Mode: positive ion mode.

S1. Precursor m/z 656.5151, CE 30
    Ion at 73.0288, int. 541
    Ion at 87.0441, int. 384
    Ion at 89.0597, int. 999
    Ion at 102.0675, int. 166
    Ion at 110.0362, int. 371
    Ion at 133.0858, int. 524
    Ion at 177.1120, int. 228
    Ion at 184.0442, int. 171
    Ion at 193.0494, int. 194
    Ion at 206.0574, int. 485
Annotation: Low-mass fragments fit 89.0597 C4H9O2+, 87.0441 C4H7O2+, 73.0288 C3H5O2+. Commonly read as 89.0597 (polyethylene glycol unit), though other structures fit. tR 12.0 min.

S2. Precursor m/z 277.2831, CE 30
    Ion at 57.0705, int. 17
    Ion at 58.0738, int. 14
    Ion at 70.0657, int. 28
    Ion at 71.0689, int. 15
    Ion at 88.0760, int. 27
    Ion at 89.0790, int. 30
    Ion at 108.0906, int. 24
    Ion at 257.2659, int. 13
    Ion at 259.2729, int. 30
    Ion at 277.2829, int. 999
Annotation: Neutral losses: H2O to 259.2729. Low-mass fragments fit 70.0657 C4H8N+, 57.0705 C4H9+. Commonly read as 70.0657 (proline immonium), though other structures fit. tR 12.0 min.

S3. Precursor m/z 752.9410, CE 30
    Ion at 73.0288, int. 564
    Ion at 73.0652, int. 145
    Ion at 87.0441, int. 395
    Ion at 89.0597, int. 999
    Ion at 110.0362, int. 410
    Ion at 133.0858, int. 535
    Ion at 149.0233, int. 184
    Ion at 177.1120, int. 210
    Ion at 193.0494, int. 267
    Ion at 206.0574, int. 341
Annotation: Low-mass fragments fit 89.0597 C4H9O2+, 87.0441 C4H7O2+, 73.0652 C4H9O+, 73.0288 C3H5O2+. Commonly read as 89.0597 (polyethylene glycol unit), though other structures fit. tR 12.0 min.

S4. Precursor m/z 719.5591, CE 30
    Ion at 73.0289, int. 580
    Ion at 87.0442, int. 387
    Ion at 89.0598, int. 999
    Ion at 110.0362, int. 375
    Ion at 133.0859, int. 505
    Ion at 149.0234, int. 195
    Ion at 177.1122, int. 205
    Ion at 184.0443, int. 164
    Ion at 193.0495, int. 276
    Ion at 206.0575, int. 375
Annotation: Tentative formulas, best first: C40H80O8P+ (score 0.62, explains 89%). Top candidate: [M+H]+ of C40H79O8P. Under C40H80O8P+: main product ions: 193.0495 C10H9O4+, 149.0234 C8H5O3+, 87.0442 C4H7O2+, 73.0289 C3H5O2+. tR 12.0 min.

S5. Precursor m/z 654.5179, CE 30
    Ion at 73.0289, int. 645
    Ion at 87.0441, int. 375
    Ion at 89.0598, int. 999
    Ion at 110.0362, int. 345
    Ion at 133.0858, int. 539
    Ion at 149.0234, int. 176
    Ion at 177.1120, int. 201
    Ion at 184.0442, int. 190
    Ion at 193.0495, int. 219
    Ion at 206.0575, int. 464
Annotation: Low-mass fragments fit 89.0598 C4H9O2+, 87.0441 C4H7O2+, 73.0289 C3H5O2+. Commonly read as 89.0598 (polyethylene glycol unit), though other structures fit. tR 12.0 min.

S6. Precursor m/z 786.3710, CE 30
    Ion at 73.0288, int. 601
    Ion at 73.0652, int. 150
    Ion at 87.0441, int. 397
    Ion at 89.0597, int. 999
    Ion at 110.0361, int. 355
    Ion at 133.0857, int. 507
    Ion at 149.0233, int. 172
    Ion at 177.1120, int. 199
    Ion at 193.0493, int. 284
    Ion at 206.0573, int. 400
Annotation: Low-mass fragments fit 89.0597 C4H9O2+, 87.0441 C4H7O2+, 73.0652 C4H9O+, 73.0288 C3H5O2+. Commonly read as 89.0597 (polyethylene glycol unit), though other structures fit. tR 12.0 min.

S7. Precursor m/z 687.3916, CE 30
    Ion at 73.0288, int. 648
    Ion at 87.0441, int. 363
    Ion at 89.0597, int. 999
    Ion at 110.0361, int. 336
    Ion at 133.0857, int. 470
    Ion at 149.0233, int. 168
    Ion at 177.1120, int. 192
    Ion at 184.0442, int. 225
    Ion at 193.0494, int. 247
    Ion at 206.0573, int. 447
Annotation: Tentative formulas, best first: C30H59N2O15+ (score 0.12, explains 88%); C33H60NaO13+ (score 0.08, explains 88%). Low-mass fragments fit 89.0597 C4H9O2+, 87.0441 C4H7O2+, 73.0288 C3H5O2+. Commonly read as 89.0597 (polyethylene glycol unit), though other structures fit. The spectrum may be mixed. tR 12.1 min.

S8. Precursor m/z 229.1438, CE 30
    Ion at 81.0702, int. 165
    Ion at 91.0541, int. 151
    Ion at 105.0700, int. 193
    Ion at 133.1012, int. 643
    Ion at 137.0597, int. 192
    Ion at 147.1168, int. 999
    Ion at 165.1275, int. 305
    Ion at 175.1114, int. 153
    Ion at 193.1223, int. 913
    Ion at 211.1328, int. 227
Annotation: Likely the lipid FA 12:2;O2 (C12H20O4, [M+H]+). tR 12.2 min.
Fragment ions: 81.0702 C6H9+; 91.0541 C7H7+; 105.0700 C8H9+; 147.1168 C11H15+ (CH6O4 lost); 165.1275 C11H17O+ (CH2O2 + H2O lost); 175.1114 C12H15O+ (3 H2O lost); 193.1223 C12H17O2+ (2 H2O lost); 211.1328 C12H19O3+ (H2O lost)

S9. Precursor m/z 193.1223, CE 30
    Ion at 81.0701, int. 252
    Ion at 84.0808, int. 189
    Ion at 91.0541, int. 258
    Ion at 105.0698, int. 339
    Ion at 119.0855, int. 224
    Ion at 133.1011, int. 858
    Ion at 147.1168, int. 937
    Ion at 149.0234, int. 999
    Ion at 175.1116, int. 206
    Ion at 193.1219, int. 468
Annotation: Neutral losses: H2O to 175.1116, CH2O2 to 147.1168. Low-mass fragments fit 147.1168 C11H15+, 119.0855 C9H11+, 105.0698 C8H9+, 91.0541 C7H7+, 84.0808 C5H10N+, 81.0701 C6H9+. Commonly read as 91.0541 (benzyl or tropylium), 84.0808 (lysine or pipecolate immonium), though other structures fit. tR 12.2 min.

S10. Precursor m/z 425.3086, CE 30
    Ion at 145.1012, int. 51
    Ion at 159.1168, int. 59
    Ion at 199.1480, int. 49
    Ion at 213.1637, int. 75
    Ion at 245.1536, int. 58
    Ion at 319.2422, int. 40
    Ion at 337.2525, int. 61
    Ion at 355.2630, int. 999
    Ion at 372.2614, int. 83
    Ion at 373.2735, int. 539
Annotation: Composition C24H42NO5+; not identified further. What was isolated is the M+1 isotope of that ion. tR 12.2 min.

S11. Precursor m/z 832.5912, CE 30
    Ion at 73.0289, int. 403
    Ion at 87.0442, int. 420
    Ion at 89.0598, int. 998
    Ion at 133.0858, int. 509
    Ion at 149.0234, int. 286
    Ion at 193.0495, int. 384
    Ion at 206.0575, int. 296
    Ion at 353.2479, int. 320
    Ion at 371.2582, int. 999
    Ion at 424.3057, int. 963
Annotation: Low-mass fragments fit 89.0598 C4H9O2+, 87.0442 C4H7O2+, 73.0289 C3H5O2+. Commonly read as 89.0598 (polyethylene glycol unit), though other structures fit. tR 12.2 min.

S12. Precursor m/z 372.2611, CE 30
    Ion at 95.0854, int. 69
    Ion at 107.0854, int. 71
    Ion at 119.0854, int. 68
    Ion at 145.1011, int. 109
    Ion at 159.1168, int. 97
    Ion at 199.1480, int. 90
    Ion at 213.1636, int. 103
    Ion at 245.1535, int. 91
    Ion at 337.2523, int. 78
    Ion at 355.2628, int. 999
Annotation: Low-mass fragments fit 159.1168 C12H15+, 145.1011 C11H13+, 119.0854 C9H11+, 107.0854 C8H11+, 95.0854 C7H11+. tR 12.2 min.

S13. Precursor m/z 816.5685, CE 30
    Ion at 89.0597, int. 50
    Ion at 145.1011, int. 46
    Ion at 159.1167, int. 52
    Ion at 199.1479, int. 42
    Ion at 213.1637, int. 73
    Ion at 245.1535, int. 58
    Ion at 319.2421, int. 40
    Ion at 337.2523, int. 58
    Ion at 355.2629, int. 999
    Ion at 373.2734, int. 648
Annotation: Ion formula probably C40H82NO15+. The call may need more than this one scan. The spectrum may be mixed. tR 12.2 min.
Possible structures for C40H78O15 [M+NH4]+ (probability): CCCCCCCC(=O)OCCOCCOCCOCCOCCOCCOCCOCCOCCOCCOCCOCCOC(=O)CCCCCCC, p=27%; CCCCCCCCCC(=O)OCCOCCOCCOCCOCCOCCOCCOCCOCCOCCOCCOCCOC(=O)CCCCC, p=7%; CCCCC(CC)C(=O)OCCOCCOCCOCCOCCOCCOCCOCCOCCOCCOCCOCCOC(=O)C(CC)CCCC, p=7%; CCCCCCCC(=O)OCCOCCOCCOCCOCCOCCOCCOCCOCCOCCOCCOCCOC(=O)C(CC)CCCC, p=6%; something else, p=53%
Fragment ions: 89.0597 C4H9O2+; 145.1011 C11H13+; 159.1167 C12H15+; 199.1479 C15H19+; 213.1637 C16H21+; 245.1535 C16H21O2+; 319.2421 C24H31+; 337.2523 C24H33O+; 355.2629 C24H35O2+; 373.2734 C24H37O3+

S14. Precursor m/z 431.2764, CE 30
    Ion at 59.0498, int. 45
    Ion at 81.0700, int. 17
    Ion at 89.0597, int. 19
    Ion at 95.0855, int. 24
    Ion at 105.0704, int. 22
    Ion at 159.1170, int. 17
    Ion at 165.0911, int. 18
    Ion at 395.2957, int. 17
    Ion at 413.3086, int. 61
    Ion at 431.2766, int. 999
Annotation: Ion formula probably C24H40NaO5+. tR 12.3 min.
Fragment ions: 59.0498 C3H7O+; 81.0700 C6H9+; 95.0855 C7H11+; 105.0704 C8H9+; 159.1170 C12H15+; 165.0911 C10H13O2+; 431.2766 C24H40NaO5+ precursor

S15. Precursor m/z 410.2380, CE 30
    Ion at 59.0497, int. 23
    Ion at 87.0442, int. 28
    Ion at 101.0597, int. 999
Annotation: Tentative formulas, best first: C18H36NO9+ (score 0.85, explains 84%). Top candidate: [M+NH4]+ of C18H32O9. Low-mass fragments fit 101.0597 C5H9O2+. tR 12.5 min.

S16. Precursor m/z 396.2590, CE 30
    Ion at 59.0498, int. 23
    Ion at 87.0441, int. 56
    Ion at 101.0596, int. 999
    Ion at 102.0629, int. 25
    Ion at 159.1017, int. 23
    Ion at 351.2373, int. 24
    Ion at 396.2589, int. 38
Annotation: Ion C18H38NO8+, likely [M+NH4]+ of C18H34O8; structure open. This scan alone may not settle the call. tR 12.5 min.
Fragment ions: 87.0441 C4H7O2+; 101.0596 C5H9O2+; 396.2589 C18H38NO8+ precursor

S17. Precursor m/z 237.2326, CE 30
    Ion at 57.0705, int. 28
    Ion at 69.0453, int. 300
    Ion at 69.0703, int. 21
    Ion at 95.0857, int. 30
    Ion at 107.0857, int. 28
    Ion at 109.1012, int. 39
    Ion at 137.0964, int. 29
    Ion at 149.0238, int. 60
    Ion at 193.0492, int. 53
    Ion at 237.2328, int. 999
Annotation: Ion C15H29N2+, likely [M+H]+ of C15H28N2; structure open. tR 12.5 min.
Possible structures for C15H28N2 [M+H]+ (probability): 1-dodecylimidazole, CCCCCCCCCCCCn1ccnc1, p=44%; something else, p=56%
Fragment ions: 57.0705 C4H9+; 69.0453 C3H5N2+; 69.0703 C5H9+; 95.0857 C7H11+; 107.0857 C8H11+; 109.1012 C8H13+; 237.2328 C15H29N2+ precursor

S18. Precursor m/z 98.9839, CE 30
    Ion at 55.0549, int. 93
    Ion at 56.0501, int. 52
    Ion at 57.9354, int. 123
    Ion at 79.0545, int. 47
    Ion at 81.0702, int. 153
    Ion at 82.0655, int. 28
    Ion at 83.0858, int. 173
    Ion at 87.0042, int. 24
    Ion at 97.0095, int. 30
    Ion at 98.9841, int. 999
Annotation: Unknown. The spectrum may be mixed. tR 12.6 min.

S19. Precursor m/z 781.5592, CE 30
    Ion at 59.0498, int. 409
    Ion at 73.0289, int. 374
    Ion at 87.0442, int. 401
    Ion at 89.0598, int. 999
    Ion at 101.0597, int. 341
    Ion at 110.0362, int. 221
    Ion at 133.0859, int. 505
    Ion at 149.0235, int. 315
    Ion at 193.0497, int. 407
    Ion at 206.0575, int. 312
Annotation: Composition C48H77O8+; not identified further. This scan alone may not settle the call. The spectrum may be mixed. tR 12.6 min.
Possible structures for C24H38O4 [2M+H]+ (probability): CC(CCC(=O)O)C1CCC2C3CC(=O)C4CC(O)CCC4(C)C3CCC12C, p=30%; 3beta,7beta-Dihydroxychol-5-en-24-oic Acid, CC(CCC(=O)O)C1CCC2C3C(O)C=C4CC(O)CCC4(C)C3CCC12C, p=8%; something else, p=62%
Fragment ions: 59.0498 C3H7O+; 73.0289 C3H5O2+; 87.0442 C4H7O2+; 101.0597 C5H9O2+; 110.0362 C6H6O2+•; 149.0235 C8H5O3+; 193.0497 C10H9O4+; 206.0575 C11H10O4+•

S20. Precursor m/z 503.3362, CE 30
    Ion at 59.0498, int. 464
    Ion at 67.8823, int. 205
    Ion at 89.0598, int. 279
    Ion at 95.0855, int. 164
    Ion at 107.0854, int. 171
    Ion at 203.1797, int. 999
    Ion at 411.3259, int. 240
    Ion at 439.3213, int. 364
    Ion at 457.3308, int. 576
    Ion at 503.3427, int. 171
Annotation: Tentatively Medicagenic acid, CC1(C)CCC2(C(=O)O)CCC3(C)C(=CCC4C5(C)CC(O)C(O)C(C)(C(=O)O)C5CCC43C)C2C1 (C30H46O6, [M+H]+). tR 12.7 min.
Possible structures for C30H46O6 [M+H]+ (probability): Medicagenic acid, CC1(C)CCC2(C(=O)O)CCC3(C)C(=CCC4C5(C)CC(O)C(O)C(C)(C(=O)O)C5CCC43C)C2C1, p=66%; something else, p=34%
Fragment ions: 59.0498 C3H7O+; 95.0855 C7H11+; 107.0854 C8H11+; 203.1797 C15H23+; 411.3259 C28H43O2+ (C2H4O4 lost); 439.3213 C29H43O3+ (CH2O2 + H2O lost); 457.3308 C29H45O4+ (CH2O2 lost); 503.3427 C30H47O6+ precursor

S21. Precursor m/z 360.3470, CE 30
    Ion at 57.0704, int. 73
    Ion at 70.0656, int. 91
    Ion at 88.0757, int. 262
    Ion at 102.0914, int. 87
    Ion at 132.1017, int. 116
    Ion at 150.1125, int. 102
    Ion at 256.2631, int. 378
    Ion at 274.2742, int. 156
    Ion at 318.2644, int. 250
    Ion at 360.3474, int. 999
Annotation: Ion formula probably C21H46NO3+. The spectrum may be mixed. tR 12.7 min.
Fragment ions: 57.0704 C4H9+; 70.0656 C4H8N+; 88.0757 C4H10NO+; 102.0914 C5H12NO+; 132.1017 C6H14NO2+; 150.1125 C6H16NO3+; 256.2631 C16H34NO+; 274.2742 C16H36NO2+ (C5H10O lost); 360.3474 C21H46NO3+ precursor

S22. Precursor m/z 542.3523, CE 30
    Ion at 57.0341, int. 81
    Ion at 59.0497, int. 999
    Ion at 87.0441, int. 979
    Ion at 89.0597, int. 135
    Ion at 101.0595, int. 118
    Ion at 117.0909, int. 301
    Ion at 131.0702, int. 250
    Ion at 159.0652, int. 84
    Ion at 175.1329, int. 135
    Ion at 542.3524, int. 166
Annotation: Tentative formulas, best first: C25H52NO11+ (score 0.40, explains 97%); C29H52NO6S+ (score 0.28, explains 95%). Low-mass fragments fit 131.0702 C6H11O3+, 117.0909 C6H13O2+, 89.0597 C4H9O2+, 87.0441 C4H7O2+, 59.0497 C3H7O+, 57.0341 C3H5O+. tR 12.7 min.

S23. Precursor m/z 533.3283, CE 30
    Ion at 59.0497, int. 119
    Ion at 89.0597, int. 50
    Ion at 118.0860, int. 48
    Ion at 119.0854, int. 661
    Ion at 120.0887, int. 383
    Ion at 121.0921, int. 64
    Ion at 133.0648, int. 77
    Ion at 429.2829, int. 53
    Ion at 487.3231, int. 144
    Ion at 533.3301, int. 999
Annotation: Ion C25H50NaO10+, likely [M+Na]+ of C25H50O10; structure open. This ion alone may not settle the call. tR 12.7 min.
Fragment ions: 59.0497 C3H7O+; 89.0597 C4H9O2+; 119.0854 C9H11+; 133.0648 C9H9O+; 487.3231 C24H48NaO8+ (CH2O2 lost); 533.3301 C25H50NaO10+ precursor

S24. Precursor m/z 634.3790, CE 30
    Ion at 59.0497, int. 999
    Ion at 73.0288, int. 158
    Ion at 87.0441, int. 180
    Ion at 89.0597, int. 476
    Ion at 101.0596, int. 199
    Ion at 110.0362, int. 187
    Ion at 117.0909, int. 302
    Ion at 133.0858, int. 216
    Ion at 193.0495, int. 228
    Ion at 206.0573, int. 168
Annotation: Ion formula probably C31H56NO12+. The call may need more than this one scan. The spectrum may be mixed. tR 12.7 min.
Fragment ions: 59.0497 C3H7O+; 73.0288 C3H5O2+; 87.0441 C4H7O2+; 89.0597 C4H9O2+; 101.0596 C5H9O2+; 110.0362 C6H6O2+•; 117.0909 C6H13O2+; 193.0495 C10H9O4+; 206.0573 C11H10O4+•

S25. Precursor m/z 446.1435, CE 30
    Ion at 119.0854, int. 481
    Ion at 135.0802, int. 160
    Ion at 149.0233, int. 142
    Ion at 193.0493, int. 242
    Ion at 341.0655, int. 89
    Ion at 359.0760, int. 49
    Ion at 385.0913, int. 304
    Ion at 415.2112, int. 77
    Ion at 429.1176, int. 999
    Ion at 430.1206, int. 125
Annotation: Ion formula probably C22H24NO9+. This ion alone may not settle the call. tR 12.7 min.
Fragment ions: 119.0854 C9H11+; 135.0802 C9H11O+; 149.0233 C8H5O3+; 193.0493 C10H9O4+; 341.0655 C18H13O7+; 359.0760 C18H15O8+ (C4H9NO lost); 385.0913 C20H17O8+ (C2H7NO lost); 429.1176 C22H21O9+ (NH3 lost)

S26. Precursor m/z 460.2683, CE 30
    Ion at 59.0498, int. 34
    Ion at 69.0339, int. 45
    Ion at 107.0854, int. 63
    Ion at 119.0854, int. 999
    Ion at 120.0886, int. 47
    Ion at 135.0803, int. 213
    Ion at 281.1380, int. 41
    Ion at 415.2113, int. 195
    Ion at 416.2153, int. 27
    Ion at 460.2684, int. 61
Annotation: Tentative formulas, best first: C26H38NO6+ (score 0.51, explains 91%). Under C26H38NO6+: main product ions: 415.2113 C24H31O6+, 281.1380 C15H21O5+, 135.0803 C9H11O+, 119.0854 C9H11+, 107.0854 C8H11+, 69.0339 C4H5O+. Neutral losses: C2H7N to 415.2113. tR 12.8 min.

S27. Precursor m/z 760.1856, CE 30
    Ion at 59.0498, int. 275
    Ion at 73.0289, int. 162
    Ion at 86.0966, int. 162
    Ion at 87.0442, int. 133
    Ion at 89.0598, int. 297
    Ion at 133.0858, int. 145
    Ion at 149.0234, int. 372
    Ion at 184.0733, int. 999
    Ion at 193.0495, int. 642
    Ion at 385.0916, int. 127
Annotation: Low-mass fragments fit 89.0598 C4H9O2+, 87.0442 C4H7O2+, 86.0966 C5H12N+, 73.0289 C3H5O2+, 59.0498 C3H7O+. Commonly read as 89.0598 (polyethylene glycol unit), though other structures fit. The spectrum may be mixed. tR 12.8 min.

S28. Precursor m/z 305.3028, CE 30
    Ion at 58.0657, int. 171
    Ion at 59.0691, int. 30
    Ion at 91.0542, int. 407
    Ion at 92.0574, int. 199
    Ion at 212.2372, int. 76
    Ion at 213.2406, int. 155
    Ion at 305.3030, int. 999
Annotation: [M]+ of C21H38N; probably Benzododecinium, CCCCCCCCCCCC[N+](C)(C)Cc1ccccc1 or a near isomer. Likely class: Benzene and substituted derivatives. What was isolated is the M+1 isotope of that ion. tR 12.8 min.

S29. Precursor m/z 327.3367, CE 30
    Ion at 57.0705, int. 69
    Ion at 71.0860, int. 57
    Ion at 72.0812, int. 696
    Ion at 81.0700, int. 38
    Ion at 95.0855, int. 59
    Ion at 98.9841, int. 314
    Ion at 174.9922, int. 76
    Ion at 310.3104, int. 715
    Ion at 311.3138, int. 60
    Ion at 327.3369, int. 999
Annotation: Tentatively palmitoylputrescine, CCCCCCCCCCCCCCCC(=O)NCCCCN or a related isomer (C20H42N2O, [M+H]+). Likely class: Fatty Acyls. tR 12.9 min.
Possible structures for C20H42N2O [M+H]+ (probability): palmitoylputrescine, CCCCCCCCCCCCCCCC(=O)NCCCCN, p=49%; something else, p=51%
Fragment ions: 57.0705 C4H9+; 71.0860 C5H11+; 72.0812 C4H10N+; 81.0700 C6H9+; 95.0855 C7H11+; 310.3104 C20H40NO+ (NH3 lost); 327.3369 C20H43N2O+ precursor

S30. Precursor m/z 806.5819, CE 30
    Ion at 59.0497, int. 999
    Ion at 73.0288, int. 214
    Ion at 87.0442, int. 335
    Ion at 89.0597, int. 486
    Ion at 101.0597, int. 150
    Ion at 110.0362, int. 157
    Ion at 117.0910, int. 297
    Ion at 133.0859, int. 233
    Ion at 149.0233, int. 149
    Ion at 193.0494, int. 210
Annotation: Low-mass fragments fit 117.0910 C6H13O2+, 101.0597 C5H9O2+, 89.0597 C4H9O2+, 87.0442 C4H7O2+, 73.0288 C3H5O2+, 59.0497 C3H7O+. Commonly read as 89.0597 (polyethylene glycol unit), though other structures fit. tR 12.9 min.

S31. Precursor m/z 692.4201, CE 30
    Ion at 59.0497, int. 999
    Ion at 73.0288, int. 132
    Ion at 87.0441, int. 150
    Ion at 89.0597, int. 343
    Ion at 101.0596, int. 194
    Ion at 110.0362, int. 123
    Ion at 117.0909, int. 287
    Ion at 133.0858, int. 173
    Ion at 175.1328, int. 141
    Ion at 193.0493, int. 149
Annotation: Tentative formulas, best first: C34H62NO13+ (score 0.37, explains 95%). Low-mass fragments fit 117.0909 C6H13O2+, 101.0596 C5H9O2+, 89.0597 C4H9O2+, 87.0441 C4H7O2+, 73.0288 C3H5O2+, 59.0497 C3H7O+. Commonly read as 89.0597 (polyethylene glycol unit), though other structures fit. tR 12.9 min.

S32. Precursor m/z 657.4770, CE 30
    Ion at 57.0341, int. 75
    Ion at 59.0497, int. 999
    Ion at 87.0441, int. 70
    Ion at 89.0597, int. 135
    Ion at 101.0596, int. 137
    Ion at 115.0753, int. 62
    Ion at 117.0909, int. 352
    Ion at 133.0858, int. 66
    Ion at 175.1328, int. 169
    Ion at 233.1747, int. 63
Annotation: [M+H]+ of C33H68O12, probably PPG (11), CC(O)COC(C)COC(C)COC(C)COC(C)COC(C)COC(C)COC(C)COC(C)COC(C)COC(C)CO. tR 13.0 min.
Possible structures for C33H68O12 [M+H]+ (probability): PPG (11), CC(O)COC(C)COC(C)COC(C)COC(C)COC(C)COC(C)COC(C)COC(C)COC(C)COC(C)CO, p=87%; something else, p=13%
Fragment ions: 57.0341 C3H5O+; 59.0497 C3H7O+; 87.0441 C4H7O2+; 89.0597 C4H9O2+ from *COC(C)CO; 101.0596 C5H9O2+; 115.0753 C6H11O2+; 117.0909 C6H13O2+; 175.1328 C9H19O3+; 233.1747 C12H25O4+

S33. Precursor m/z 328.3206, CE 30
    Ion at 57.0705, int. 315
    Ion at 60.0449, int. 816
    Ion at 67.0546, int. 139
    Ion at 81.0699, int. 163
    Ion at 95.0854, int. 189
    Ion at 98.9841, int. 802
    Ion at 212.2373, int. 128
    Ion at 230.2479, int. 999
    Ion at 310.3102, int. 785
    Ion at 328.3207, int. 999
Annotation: Ion C20H42NO2+, likely [M+H]+ of C20H41NO2; structure open. tR 13.0 min.
Fragment ions: 57.0705 C4H9+; 60.0449 C2H6NO+; 67.0546 C5H7+; 81.0699 C6H9+; 95.0854 C7H11+; 212.2373 C14H30N+; 230.2479 C14H32NO+ (C6H10O lost); 310.3102 C20H40NO+ (H2O lost); 328.3207 C20H42NO2+ precursor

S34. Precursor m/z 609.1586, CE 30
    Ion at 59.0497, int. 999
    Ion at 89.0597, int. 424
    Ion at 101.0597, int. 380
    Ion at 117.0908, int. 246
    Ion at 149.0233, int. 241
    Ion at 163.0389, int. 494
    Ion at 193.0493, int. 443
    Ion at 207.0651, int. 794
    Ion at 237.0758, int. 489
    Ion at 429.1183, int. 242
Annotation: Ion formula probably C31H29O13+. This ion alone may not settle the call. tR 13.0 min.
Fragment ions: 59.0497 C3H7O+; 89.0597 C4H9O2+; 101.0597 C5H9O2+; 117.0908 C6H13O2+; 149.0233 C8H5O3+; 163.0389 C9H7O3+; 193.0493 C10H9O4+; 207.0651 C11H11O4+; 237.0758 C12H13O5+; 429.1183 C22H21O9+

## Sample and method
Mass spectrometer: Thermo Scientific Q Exactive Plus
